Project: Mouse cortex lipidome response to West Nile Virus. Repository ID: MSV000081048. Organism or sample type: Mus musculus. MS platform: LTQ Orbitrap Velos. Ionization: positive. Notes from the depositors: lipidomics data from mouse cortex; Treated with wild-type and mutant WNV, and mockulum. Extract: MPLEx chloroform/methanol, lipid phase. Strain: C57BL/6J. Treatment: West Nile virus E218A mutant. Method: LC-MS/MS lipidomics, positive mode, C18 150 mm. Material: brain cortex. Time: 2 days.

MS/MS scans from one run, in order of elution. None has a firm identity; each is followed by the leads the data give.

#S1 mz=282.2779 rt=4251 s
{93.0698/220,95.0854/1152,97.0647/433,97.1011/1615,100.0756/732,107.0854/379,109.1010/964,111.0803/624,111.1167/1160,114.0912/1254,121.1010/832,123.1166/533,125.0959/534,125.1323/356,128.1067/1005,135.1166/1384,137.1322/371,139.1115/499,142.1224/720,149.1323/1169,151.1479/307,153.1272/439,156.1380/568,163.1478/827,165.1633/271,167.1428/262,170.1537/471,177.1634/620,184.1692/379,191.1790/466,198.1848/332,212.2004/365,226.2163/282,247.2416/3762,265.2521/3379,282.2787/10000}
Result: A weak lead: FA 18:1 amide, C18H35NO, [M+H]+.
Annotated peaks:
- 93.0698 = C7H9+ (C11H27NO lost)
- 95.0854 = C7H11+ (C11H25NO lost)
- 97.0647 = C6H9O+ (C12H27N lost)
- 97.1011 = C7H13+ (C11H23NO lost)
- 100.0756 = C5H10NO+ (C13H26 lost)
- 107.0854 = C8H11+ (C10H25NO lost)
- 109.1010 = C8H13+ (C10H23NO lost)
- 111.0803 = C7H11O+ (C11H25N lost)
- 111.1167 = C8H15+ (C10H21NO lost)
- 114.0912 = C6H12NO+ (C12H24 lost)
- 121.1010 = C9H13+ (C9H23NO lost)
- 123.1166 = C9H15+ (C9H21NO lost)
- 125.0959 = C8H13O+ (C10H23N lost)
- 125.1323 = C9H17+ (C9H19NO lost)
- 128.1067 = C7H14NO+ (C11H22 lost)
- 135.1166 = C10H15+ (C8H21NO lost)
- 137.1322 = C10H17+ (C8H19NO lost)
- 139.1115 = C9H15O+ (C9H21N lost)
- 142.1224 = C8H16NO+ (C10H20 lost)
- 149.1323 = C11H17+ (C7H19NO lost)
- 151.1479 = C11H19+ (C7H17NO lost)
- 153.1272 = C10H17O+ (C8H19N lost)
- 156.1380 = C9H18NO+ (C9H18 lost)
- 165.1633 = C12H21+ (C6H15NO lost)
- 167.1428 = C11H19O+ (C7H17N lost)
- 170.1537 = C10H20NO+ (C8H16 lost)
- 184.1692 = C11H22NO+ (C7H14 lost)
- 198.1848 = C12H24NO+ (C6H12 lost)
- 212.2004 = C13H26NO+ (C5H10 lost)
- 226.2163 = C14H28NO+ (C4H8 lost)
- 247.2416 = C18H31+ (H2O + NH3 lost)
- 265.2521 = C18H33O+ (NH3 lost)
- 282.2787 = precursor

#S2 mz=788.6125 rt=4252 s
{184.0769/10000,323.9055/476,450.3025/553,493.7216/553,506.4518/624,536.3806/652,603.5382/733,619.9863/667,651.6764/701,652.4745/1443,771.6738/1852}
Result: The ion is C44H87NO8P+.

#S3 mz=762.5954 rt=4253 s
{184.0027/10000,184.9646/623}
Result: Ion formula probably C42H85NO8P+.

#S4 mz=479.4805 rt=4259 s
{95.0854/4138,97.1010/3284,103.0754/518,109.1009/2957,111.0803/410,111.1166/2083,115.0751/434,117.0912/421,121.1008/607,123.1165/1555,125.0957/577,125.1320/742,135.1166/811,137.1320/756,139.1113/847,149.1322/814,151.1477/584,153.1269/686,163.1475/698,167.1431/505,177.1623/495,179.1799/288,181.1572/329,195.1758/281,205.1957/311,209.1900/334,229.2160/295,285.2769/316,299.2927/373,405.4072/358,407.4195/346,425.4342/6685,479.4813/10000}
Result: Ion formula probably C32H63O2+.
Annotated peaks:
- 95.0854 = C7H11+
- 97.1010 = C7H13+
- 103.0754 = C5H11O2+
- 109.1009 = C8H13+
- 111.0803 = C7H11O+
- 111.1166 = C8H15+
- 115.0751 = C6H11O2+
- 117.0912 = C6H13O2+
- 121.1008 = C9H13+
- 123.1165 = C9H15+
- 125.0957 = C8H13O+
- 125.1320 = C9H17+
- 135.1166 = C10H15+
- 137.1320 = C10H17+
- 139.1113 = C9H15O+
- 149.1322 = C11H17+
- 151.1477 = C11H19+
- 153.1269 = C10H17O+
- 163.1475 = C12H19+
- 167.1431 = C11H19O+
- 179.1799 = C13H23+
- 205.1957 = C15H25+
- 209.1900 = C14H25O+
- 229.2160 = C14H29O2+
- 299.2927 = C19H39O2+ (C13H24 lost)
- 405.4072 = C28H53O+ (C4H10O lost)
- 425.4342 = C28H57O2+ (C4H6 lost)
- 479.4813 = precursor

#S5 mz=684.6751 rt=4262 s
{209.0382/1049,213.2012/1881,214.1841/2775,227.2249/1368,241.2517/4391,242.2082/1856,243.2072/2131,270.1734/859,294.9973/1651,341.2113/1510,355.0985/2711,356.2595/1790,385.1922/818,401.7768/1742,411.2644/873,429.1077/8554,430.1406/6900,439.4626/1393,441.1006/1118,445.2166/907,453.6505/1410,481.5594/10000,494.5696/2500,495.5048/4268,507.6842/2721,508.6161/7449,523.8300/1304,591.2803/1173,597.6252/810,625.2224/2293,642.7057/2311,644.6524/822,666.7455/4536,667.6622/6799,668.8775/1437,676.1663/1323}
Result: Likely siloxane background ion. A better scan would help confirm this.

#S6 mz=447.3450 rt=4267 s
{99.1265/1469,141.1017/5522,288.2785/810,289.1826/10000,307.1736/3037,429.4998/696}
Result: Ion formula probably C28H47O4+. Some main peaks are unassigned, so the spectrum may be mixed.

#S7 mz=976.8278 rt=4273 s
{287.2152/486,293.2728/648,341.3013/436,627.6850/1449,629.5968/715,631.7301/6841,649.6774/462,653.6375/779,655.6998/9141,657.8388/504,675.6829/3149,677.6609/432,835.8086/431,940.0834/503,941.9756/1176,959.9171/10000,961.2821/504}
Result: Ion formula probably C63H110NO6+.

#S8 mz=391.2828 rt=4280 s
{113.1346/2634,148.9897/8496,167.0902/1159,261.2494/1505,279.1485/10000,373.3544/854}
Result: Ion formula probably C24H39O4+. A better scan would help confirm this. Some main peaks are unassigned, so the spectrum may be mixed.

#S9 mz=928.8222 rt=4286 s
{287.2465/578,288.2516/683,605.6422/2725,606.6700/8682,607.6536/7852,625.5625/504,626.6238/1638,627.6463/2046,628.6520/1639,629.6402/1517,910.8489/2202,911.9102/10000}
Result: Ion formula probably C59H108NO6+. The selected precursor is its M+2 isotope peak.

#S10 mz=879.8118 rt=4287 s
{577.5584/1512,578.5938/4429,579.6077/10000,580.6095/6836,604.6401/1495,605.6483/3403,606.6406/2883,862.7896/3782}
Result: Ion formula probably C54H107N2O6+. A better scan would help confirm this.
Annotated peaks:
- 579.6077 = C39H79O2+
- 604.6401 = C41H82NO+

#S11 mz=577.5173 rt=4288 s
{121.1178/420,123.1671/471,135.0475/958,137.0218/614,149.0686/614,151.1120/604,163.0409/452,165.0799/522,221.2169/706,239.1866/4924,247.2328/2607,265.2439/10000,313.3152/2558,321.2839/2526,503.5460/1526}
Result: The ion is C37H69O4+. A better scan would help confirm this.

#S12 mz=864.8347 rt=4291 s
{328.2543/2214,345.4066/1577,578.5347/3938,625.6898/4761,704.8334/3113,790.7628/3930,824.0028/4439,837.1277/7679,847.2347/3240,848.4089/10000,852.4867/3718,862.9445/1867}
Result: Ion formula probably C55H110NO5+. A better scan would help confirm this.

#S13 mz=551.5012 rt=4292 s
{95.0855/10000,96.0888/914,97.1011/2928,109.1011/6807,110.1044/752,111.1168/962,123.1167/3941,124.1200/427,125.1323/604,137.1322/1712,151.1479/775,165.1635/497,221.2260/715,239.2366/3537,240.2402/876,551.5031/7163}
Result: The ion is C35H67O4+. Likely class: Glycerolipids.
Annotated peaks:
- 95.0855 = C7H11+
- 97.1011 = C7H13+
- 109.1011 = C8H13+
- 111.1168 = C8H15+
- 123.1167 = C9H15+
- 125.1323 = C9H17+
- 137.1322 = C10H17+
- 151.1479 = C11H19+
- 165.1635 = C12H21+
- 221.2260 = C16H29+
- 239.2366 = C16H31O+
- 551.5031 = precursor

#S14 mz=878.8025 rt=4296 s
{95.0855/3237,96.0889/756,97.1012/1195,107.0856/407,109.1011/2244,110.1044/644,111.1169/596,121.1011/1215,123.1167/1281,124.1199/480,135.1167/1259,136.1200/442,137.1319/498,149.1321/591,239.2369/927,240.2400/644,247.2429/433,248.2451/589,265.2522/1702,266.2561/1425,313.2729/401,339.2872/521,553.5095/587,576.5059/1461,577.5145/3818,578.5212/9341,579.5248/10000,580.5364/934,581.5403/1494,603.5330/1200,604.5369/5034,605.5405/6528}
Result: Ion formula probably C55H106NO6+. The selected precursor is its M+2 isotope peak.

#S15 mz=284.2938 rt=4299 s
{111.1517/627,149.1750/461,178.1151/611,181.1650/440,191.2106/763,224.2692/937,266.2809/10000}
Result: The ion is C18H38NO+.
